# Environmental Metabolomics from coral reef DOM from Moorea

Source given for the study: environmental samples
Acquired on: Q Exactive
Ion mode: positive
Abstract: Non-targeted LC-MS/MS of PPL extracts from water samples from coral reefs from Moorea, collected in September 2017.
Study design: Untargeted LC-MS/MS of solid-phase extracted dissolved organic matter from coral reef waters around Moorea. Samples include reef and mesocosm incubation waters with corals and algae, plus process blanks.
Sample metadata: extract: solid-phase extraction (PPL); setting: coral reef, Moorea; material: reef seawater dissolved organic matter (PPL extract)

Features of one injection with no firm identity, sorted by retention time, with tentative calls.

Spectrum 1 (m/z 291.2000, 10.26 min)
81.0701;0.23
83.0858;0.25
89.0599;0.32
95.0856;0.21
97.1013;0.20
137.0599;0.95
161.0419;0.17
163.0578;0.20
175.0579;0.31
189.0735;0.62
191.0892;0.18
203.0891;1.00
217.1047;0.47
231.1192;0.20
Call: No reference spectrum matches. No formula scored well. Small ions: 97.1013 C7H13+, 89.0599 C4H9O2+, 83.0858 C6H11+, 81.0701 C6H9+. Possible markers: 89.0599 (polyethylene glycol unit).

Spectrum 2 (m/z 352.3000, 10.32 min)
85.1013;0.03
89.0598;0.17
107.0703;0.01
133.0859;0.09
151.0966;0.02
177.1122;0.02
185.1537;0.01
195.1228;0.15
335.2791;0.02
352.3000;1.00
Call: Best ion formula, uncertain: C25H38N+. Possibly formed in the source.

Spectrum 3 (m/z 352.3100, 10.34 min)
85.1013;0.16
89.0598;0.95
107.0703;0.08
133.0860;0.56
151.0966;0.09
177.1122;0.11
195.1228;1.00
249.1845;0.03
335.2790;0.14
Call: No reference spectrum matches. No formula scored well. Small ions: 151.0966 C6H15O4+, 133.0860 C6H13O3+, 107.0703 C4H11O3+, 89.0598 C4H9O2+, 85.1013 C6H13+. Possible markers: 133.0860 (polyethylene glycol unit), 89.0598 (polyethylene glycol unit).

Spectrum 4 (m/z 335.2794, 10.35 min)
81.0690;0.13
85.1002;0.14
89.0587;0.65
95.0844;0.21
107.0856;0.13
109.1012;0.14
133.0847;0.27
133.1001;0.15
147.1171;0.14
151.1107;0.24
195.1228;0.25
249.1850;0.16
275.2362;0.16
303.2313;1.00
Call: Ion formula C18H39O5+; adduct and structure open. This scan alone may not settle the call.

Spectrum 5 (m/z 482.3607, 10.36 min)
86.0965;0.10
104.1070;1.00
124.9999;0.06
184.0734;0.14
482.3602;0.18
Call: Probably LPC O-16:0, C24H52NO6P, as [M+H]+.
Fragment ions: 86.0965 = C5H12N+; 104.1070 = C5H14NO+; 124.9999 = C2H6O4P+; 184.0734 = C5H15NO4P+; 482.3602 = C24H53NO6P+ precursor

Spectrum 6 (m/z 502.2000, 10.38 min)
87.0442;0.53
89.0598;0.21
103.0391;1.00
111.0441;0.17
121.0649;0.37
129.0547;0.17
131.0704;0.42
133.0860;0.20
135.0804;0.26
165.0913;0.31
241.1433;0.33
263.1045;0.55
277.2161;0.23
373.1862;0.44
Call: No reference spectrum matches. No formula scored well. Small ions: 165.0913 C10H13O2+, 135.0804 C9H11O+, 133.0860 C6H13O3+, 131.0704 C6H11O3+, 129.0547 C6H9O3+, 121.0649 C8H9O+, 111.0441 C6H7O2+, 103.0391 C4H7O3+, 89.0598 C4H9O2+, 87.0442 C4H7O2+. Possible markers: 133.0860 (polyethylene glycol unit), 89.0598 (polyethylene glycol unit).

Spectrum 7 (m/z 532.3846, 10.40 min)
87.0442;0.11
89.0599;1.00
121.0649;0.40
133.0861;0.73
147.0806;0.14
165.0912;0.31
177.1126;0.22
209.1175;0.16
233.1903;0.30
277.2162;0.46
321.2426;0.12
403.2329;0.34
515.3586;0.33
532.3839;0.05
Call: Likely CC(C)(C)CC(C)(C)c1ccc(OCCOCCOCCOCCOCCOCCOCCO)cc1 (C28H50O8, [M+NH4]+).
Ranked candidates for C28H50O8 [M+NH4]+: CC(C)(C)CC(C)(C)c1ccc(OCCOCCOCCOCCOCCOCCOCCO)cc1: 0.78; not listed: 0.22
Fragment ions: 87.0442 = C4H7O2+; 121.0649 = C8H9O+; 147.0806 = C10H11O+; 165.0912 = C10H13O2+; 209.1175 = C12H17O3+; 233.1903 = C16H25O+ from *CCOc1ccc(C(C)(C)CC(C)(C)C)cc1; 277.2162 = C18H29O2+ from *CCOCCOc1ccc(C(C)(C)CC(C)(C)C)cc1; 403.2329 = C20H35O8+ from *c1ccc(OCCOCCOCCOCCOCCOCCOCCO)cc1; 515.3586 = C28H51O8+ (loss of NH3); 532.3839 = C28H54NO8+ precursor

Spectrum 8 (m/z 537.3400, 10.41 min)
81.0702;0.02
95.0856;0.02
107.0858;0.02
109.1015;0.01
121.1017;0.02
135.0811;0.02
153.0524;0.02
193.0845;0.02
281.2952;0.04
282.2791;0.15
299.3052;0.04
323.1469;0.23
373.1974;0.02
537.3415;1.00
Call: Tentatively CC(C)(C)CC(C)(C)c1ccc(OCCOCCOCCOCCOCCOCCOCCO)cc1 (C28H50O8, [M+Na]+). Another ion of the same compound would help confirm this.
Fragment ions: 81.0702 = C6H9+; 95.0856 = C7H11+; 107.0858 = C8H11+; 109.1015 = C8H13+; 121.1017 = C9H13+; 135.0811 = C9H11O+; 153.0524 = C6H10NaO3+; 193.0845 = C9H14NaO3+; 323.1469 = C15H24NaO6+; 537.3415 = C28H50NaO8+ precursor

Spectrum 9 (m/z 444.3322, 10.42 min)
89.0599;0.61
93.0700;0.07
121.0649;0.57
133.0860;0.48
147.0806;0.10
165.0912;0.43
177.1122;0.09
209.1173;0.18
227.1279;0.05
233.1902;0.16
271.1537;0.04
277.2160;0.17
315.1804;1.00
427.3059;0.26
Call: Likely CC(C)(C)CC(C)(C)c1ccc(OCCOCCOCCOCCOCCO)cc1 (C24H42O6, [M+NH4]+). Class: Benzene and substituted derivatives.
Ranked candidates for C24H42O6 [M+NH4]+: CC(C)(C)CC(C)(C)c1ccc(OCCOCCOCCOCCOCCO)cc1: 0.76; not listed: 0.24
Fragment ions: 93.0700 = C7H9+; 121.0649 = C8H9O+; 147.0806 = C10H11O+; 165.0912 = C10H13O2+; 209.1173 = C12H17O3+; 227.1279 = C12H19O4+; 233.1902 = C16H25O+ from *CCOc1ccc(C(C)(C)CC(C)(C)C)cc1; 315.1804 = C16H27O6+ from *c1ccc(OCCOCCOCCOCCOCCO)cc1; 427.3059 = C24H43O6+ (loss of NH3)

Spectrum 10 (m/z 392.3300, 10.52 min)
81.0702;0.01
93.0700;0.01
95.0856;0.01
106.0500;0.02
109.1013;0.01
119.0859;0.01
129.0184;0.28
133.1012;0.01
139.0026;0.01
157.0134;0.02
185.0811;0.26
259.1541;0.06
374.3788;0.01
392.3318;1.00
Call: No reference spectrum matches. No formula scored well. Small ions: 157.0134 C6H5O5+, 129.0184 C5H5O4+, 106.0500 C3H8NO3+.

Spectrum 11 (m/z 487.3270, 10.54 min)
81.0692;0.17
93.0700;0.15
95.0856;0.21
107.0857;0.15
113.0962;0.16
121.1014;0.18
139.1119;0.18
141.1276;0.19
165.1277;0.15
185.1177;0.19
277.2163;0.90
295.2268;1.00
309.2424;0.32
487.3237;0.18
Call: Best ion formula, uncertain: C26H47O8+. Another ion of the same compound would help confirm this.
Fragment ions: 81.0692 = C6H9+; 93.0700 = C7H9+; 95.0856 = C7H11+; 107.0857 = C8H11+; 113.0962 = C7H13O+; 121.1014 = C9H13+; 139.1119 = C9H15O+; 141.1276 = C9H17O+; 165.1277 = C11H17O+; 185.1177 = C10H17O3+; 277.2163 = C18H29O2+; 295.2268 = C18H31O3+; 309.2424 = C19H33O3+; 487.3237 = C26H47O8+ precursor

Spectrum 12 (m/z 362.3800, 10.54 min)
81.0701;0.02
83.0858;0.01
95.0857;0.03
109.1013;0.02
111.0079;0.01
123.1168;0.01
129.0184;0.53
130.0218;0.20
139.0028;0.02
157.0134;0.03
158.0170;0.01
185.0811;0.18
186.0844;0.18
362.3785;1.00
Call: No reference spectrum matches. No formula scored well. Small ions: 157.0134 C6H5O5+, 129.0184 C5H5O4+.

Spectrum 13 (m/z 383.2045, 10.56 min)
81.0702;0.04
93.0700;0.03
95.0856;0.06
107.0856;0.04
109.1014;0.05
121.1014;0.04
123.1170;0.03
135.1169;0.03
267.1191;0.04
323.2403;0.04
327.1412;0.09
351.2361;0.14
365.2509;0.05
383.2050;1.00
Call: Best ion formula, uncertain: C18H32NaO7+. This scan alone may not settle the call.
Fragment ions: 81.0702 = C6H9+; 93.0700 = C7H9+; 95.0856 = C7H11+; 107.0856 = C8H11+; 109.1014 = C8H13+; 121.1014 = C9H13+; 123.1170 = C9H15+; 135.1169 = C10H15+; 327.1412 = C14H24NaO7+ (loss of C4H8); 383.2050 = C18H32NaO7+ precursor

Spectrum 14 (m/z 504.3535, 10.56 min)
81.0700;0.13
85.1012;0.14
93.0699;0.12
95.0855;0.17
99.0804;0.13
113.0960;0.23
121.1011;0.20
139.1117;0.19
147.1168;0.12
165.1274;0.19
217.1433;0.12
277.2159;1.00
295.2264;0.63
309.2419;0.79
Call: C26H50NO8+; most likely C26H46O8 as [M+NH4]+. No structure assigned.
Fragment ions: 81.0700 = C6H9+; 85.1012 = C6H13+; 93.0699 = C7H9+; 95.0855 = C7H11+; 99.0804 = C6H11O+; 113.0960 = C7H13O+; 121.1011 = C9H13+; 139.1117 = C9H15O+; 147.1168 = C11H15+; 165.1274 = C11H17O+; 217.1433 = C11H21O4+; 277.2159 = C18H29O2+; 295.2264 = C18H31O3+; 309.2419 = C19H33O3+

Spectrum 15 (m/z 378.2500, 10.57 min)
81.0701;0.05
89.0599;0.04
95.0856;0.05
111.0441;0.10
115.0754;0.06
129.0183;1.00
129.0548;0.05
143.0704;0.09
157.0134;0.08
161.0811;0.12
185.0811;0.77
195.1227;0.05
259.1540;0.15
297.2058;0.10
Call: Tentatively Tributyl citrate, CCCCOC(=O)CC(O)(CC(=O)OCCCC)C(=O)OCCCC (C18H32O7, [M+NH4]+).
Ranked candidates for C18H32O7 [M+NH4]+: Tributyl citrate, CCCCOC(=O)CC(O)(CC(=O)OCCCC)C(=O)OCCCC: 0.60; tris(2-methylpropyl) 2-hydroxypropane-1,2,3-tricarboxylate, CC(C)COC(=O)CC(O)(CC(=O)OCC(C)C)C(=O)OCC(C)C: 0.10; CCCCOC(=O)CC(O)(CC(=O)OCC(C)C)C(=O)OCC(C)C: 0.04; not listed: 0.26
Fragment ions: 81.0701 = C6H9+; 95.0856 = C7H11+; 111.0441 = C6H7O2+; 115.0754 = C6H11O2+; 129.0183 = C5H5O4+; 129.0548 = C6H9O3+; 143.0704 = C7H11O3+; 157.0134 = C6H5O5+; 161.0811 = C7H13O4+; 185.0811 = C9H13O4+; 195.1227 = C8H19O5+; 259.1540 = C13H23O5+; 297.2058 = C17H29O4+ (loss of CH7NO3)

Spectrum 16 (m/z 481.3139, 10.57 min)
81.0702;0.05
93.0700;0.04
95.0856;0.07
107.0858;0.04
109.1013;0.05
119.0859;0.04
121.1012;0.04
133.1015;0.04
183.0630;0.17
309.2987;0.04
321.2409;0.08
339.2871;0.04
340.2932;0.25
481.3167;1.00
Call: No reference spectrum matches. No formula scored well. Small ions: 133.1015 C10H13+, 121.1012 C9H13+, 119.0859 C9H11+, 109.1013 C8H13+, 107.0858 C8H11+, 95.0856 C7H11+, 93.0700 C7H9+, 81.0702 C6H9+.

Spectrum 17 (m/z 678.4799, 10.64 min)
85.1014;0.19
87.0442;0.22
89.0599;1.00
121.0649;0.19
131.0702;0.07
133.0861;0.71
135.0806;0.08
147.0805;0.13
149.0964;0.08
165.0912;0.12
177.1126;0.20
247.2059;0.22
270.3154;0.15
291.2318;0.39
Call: [M+NH4]+ of C35H64O11; a weak lead is CCCCCCCCCc1ccc(OCCOCCOCCOCCOCCOCCOCCOCCOCCOCCO)cc1 or something close to it.
Ranked candidates for C35H64O11 [M+NH4]+: CCCCCCCCCc1ccc(OCCOCCOCCOCCOCCOCCOCCOCCOCCOCCO)cc1: 0.18; CCCCCCC(C)(C)c1ccc(OCCOCCOCCOCCOCCOCCOCCOCCOCCOCCO)cc1: 0.14; CC(C)CC(C)CC(C)c1ccc(OCCOCCOCCOCCOCCOCCOCCOCCOCCOCCO)cc1: 0.06; not listed: 0.62
Fragment ions: 85.1014 = C6H13+; 87.0442 = C4H7O2+; 89.0599 = C4H9O2+; 121.0649 = C8H9O+; 131.0702 = C6H11O3+; 133.0861 = C6H13O3+; 135.0806 = C9H11O+; 147.0805 = C10H11O+; 149.0964 = C10H13O+; 165.0912 = C10H13O2+; 177.1126 = C8H17O4+; 247.2059 = C17H27O+; 270.3154 = C18H40N+; 291.2318 = C19H31O2+

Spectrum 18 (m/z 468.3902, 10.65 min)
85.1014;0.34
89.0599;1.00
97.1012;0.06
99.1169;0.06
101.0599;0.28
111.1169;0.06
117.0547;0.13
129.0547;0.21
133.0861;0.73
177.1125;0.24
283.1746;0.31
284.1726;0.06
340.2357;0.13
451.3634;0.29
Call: C24H54NO7+; most likely C24H50O7 as [M+NH4]+. No structure assigned. Class: Organooxygen compounds.
Ranked candidates for C24H50O7 [M+NH4]+: Hexaethylene glycol monododecyl ether, CCCCCCCCCCCCOCCOCCOCCOCCOCCOCCO: 0.38; CCCCCCCCCCC(C)OCCOCCOCCOCCOCCOCCO (in silico): 0.05; not listed: 0.57
Fragment ions: 85.1014 = C6H13+; 97.1012 = C7H13+; 99.1169 = C7H15+; 101.0599 = C5H9O2+; 111.1169 = C8H15+; 117.0547 = C5H9O3+; 129.0547 = C6H9O3+; 283.1746 = C12H27O7+; 451.3634 = C24H51O7+ (loss of NH3)

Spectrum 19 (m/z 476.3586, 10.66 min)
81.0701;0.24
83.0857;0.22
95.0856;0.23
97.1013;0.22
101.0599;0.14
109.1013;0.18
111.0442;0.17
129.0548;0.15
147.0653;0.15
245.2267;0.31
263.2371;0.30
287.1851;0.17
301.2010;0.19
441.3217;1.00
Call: Best ion formula, uncertain: C25H50NO7+.
Fragment ions: 81.0701 = C6H9+; 83.0857 = C6H11+; 95.0856 = C7H11+; 97.1013 = C7H13+; 101.0599 = C5H9O2+; 109.1013 = C8H13+; 111.0442 = C6H7O2+; 129.0548 = C6H9O3+; 147.0653 = C6H11O4+; 245.2267 = C18H29+; 287.1851 = C15H27O5+; 301.2010 = C16H29O5+; 441.3217 = C25H45O6+ (loss of H2O + NH3)

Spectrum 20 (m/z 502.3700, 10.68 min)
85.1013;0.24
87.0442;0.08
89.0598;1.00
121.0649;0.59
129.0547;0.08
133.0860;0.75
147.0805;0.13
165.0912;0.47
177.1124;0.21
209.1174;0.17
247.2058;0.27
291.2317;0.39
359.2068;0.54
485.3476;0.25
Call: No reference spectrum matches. No formula scored well. Small ions: 133.0860 C6H13O3+, 129.0547 C6H9O3+, 121.0649 C8H9O+, 89.0598 C4H9O2+, 87.0442 C4H7O2+, 85.1013 C6H13+. Possible markers: 133.0860 (polyethylene glycol unit), 89.0598 (polyethylene glycol unit).

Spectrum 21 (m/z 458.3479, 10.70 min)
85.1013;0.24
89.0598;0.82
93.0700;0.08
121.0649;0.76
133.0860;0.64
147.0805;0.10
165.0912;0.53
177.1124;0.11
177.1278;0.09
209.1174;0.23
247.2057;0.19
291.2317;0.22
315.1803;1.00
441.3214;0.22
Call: [M+NH4]+ of C25H44O6; a weak lead is CCCCCCCCCc1ccc(OCCOCCOCCOCCOCCO)cc1 or something close to it. Class: Benzene and substituted derivatives.
Ranked candidates for C25H44O6 [M+NH4]+: CCCCCCC(C)(C)c1ccc(OCCOCCOCCOCCOCCO)cc1: 0.28; CCCCCCCCCc1ccc(OCCOCCOCCOCCOCCO)cc1: 0.14; not listed: 0.58
Fragment ions: 85.1013 = C6H13+; 93.0700 = C7H9+; 121.0649 = C8H9O+; 147.0805 = C10H11O+; 165.0912 = C10H13O2+; 177.1278 = C12H17O+; 209.1174 = C12H17O3+; 247.2057 = C17H27O+; 315.1803 = C16H27O6+; 441.3214 = C25H45O6+ (loss of NH3)

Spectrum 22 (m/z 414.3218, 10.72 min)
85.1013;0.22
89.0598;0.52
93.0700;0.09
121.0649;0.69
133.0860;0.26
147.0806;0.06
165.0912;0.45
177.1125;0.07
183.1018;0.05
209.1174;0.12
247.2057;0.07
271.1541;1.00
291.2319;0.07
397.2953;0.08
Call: C23H44NO5+; most likely C23H40O5 as [M+NH4]+. No structure assigned.
Ranked candidates for C23H40O5 [M+NH4]+: CCCCCCC(C)(C)c1ccc(OCCOCCOCCOCCO)cc1: 0.30; not listed: 0.70
Fragment ions: 85.1013 = C6H13+; 93.0700 = C7H9+; 121.0649 = C8H9O+; 147.0806 = C10H11O+; 165.0912 = C10H13O2+; 183.1018 = C10H15O3+; 209.1174 = C12H17O3+; 271.1541 = C14H23O5+; 397.2953 = C23H41O5+ (loss of NH3)

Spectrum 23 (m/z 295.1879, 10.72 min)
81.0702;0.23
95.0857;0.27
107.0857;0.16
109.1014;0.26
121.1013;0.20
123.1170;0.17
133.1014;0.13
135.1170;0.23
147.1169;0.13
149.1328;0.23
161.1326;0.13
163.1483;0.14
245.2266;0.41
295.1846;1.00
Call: C15H28NaO4+; most likely C15H28O4 as [M+Na]+. No structure assigned. Another ion of the same compound would help confirm this.
Fragment ions: 81.0702 = C6H9+; 95.0857 = C7H11+; 107.0857 = C8H11+; 109.1014 = C8H13+; 121.1013 = C9H13+; 123.1170 = C9H15+; 133.1014 = C10H13+; 135.1170 = C10H15+; 147.1169 = C11H15+; 149.1328 = C11H17+; 161.1326 = C12H17+; 163.1483 = C12H19+

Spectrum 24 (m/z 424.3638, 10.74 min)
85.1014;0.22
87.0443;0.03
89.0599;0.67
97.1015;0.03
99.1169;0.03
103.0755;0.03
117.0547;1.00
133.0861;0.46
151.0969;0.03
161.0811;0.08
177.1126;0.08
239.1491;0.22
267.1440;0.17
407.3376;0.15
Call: [M+NH4]+ of C22H46O6; probably Laureth-5, CCCCCCCCCCCCOCCOCCOCCOCCOCCO or a near isomer.
Ranked candidates for C22H46O6 [M+NH4]+: Laureth-5, CCCCCCCCCCCCOCCOCCOCCOCCOCCO: 0.48; CCCCCCCC(C)CCCOCCOCCOCCOCCOCCO: 0.04; CCCCCCC(C)CCCCOCCOCCOCCOCCOCCO: 0.03; not listed: 0.45
Fragment ions: 85.1014 = C6H13+; 117.0547 = C5H9O3+; 161.0811 = C7H13O4+; 239.1491 = C10H23O6+; 407.3376 = C22H47O6+ (loss of NH3)

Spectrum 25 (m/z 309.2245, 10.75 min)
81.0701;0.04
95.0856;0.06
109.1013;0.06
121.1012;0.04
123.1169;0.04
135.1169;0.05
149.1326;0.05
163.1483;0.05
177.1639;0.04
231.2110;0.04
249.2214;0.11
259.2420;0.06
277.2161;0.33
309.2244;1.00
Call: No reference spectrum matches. No formula scored well. Small ions: 163.1483 C12H19+, 149.1326 C11H17+, 135.1169 C10H15+, 123.1169 C9H15+, 121.1012 C9H13+, 109.1013 C8H13+, 95.0856 C7H11+, 81.0701 C6H9+.

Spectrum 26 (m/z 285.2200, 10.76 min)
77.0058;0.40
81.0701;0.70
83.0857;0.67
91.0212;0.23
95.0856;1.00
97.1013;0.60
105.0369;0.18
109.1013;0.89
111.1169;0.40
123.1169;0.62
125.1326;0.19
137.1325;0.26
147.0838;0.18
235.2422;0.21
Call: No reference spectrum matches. No formula scored well. Small ions: 137.1325 C10H17+, 125.1326 C9H17+, 123.1169 C9H15+, 111.1169 C8H15+, 109.1013 C8H13+, 97.1013 C7H13+, 95.0856 C7H11+, 83.0857 C6H11+, 81.0701 C6H9+.

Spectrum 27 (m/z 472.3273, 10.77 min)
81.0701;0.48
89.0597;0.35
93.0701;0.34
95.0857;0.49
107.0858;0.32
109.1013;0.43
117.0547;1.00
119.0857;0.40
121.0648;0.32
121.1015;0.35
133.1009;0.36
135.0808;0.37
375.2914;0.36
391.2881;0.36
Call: Best ion formula, uncertain: C25H46NO7+.
Fragment ions: 81.0701 = C6H9+; 93.0701 = C7H9+; 95.0857 = C7H11+; 107.0858 = C8H11+; 109.1013 = C8H13+; 117.0547 = C5H9O3+; 119.0857 = C9H11+; 121.0648 = C8H9O+; 121.1015 = C9H13+; 133.1009 = C10H13+; 135.0808 = C9H11O+

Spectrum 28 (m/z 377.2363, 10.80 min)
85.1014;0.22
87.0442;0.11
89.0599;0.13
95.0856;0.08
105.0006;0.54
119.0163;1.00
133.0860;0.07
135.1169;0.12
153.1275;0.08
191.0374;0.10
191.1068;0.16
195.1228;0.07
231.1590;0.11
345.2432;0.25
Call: C19H37O5S+; most likely C19H36O5S as [M+H]+. No structure assigned. This scan alone may not settle the call.
Fragment ions: 85.1014 = C6H13+; 87.0442 = C4H7O2+; 95.0856 = C7H11+; 105.0006 = C3H5O2S+; 119.0163 = C4H7O2S+; 135.1169 = C10H15+; 153.1275 = C10H17O+; 191.0374 = C7H11O4S+; 191.1068 = C12H15O2+; 195.1228 = C8H19O5+; 231.1590 = C12H23O4+

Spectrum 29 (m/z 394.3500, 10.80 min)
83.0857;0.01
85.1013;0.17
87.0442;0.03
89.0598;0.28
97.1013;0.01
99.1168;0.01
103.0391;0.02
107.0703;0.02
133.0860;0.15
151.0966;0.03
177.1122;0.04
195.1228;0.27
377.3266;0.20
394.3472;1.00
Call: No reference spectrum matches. No formula scored well. Small ions: 151.0966 C6H15O4+, 133.0860 C6H13O3+, 107.0703 C4H11O3+, 103.0391 C4H7O3+, 89.0598 C4H9O2+, 87.0442 C4H7O2+, 85.1013 C6H13+. Possible markers: 133.0860 (polyethylene glycol unit), 89.0598 (polyethylene glycol unit).
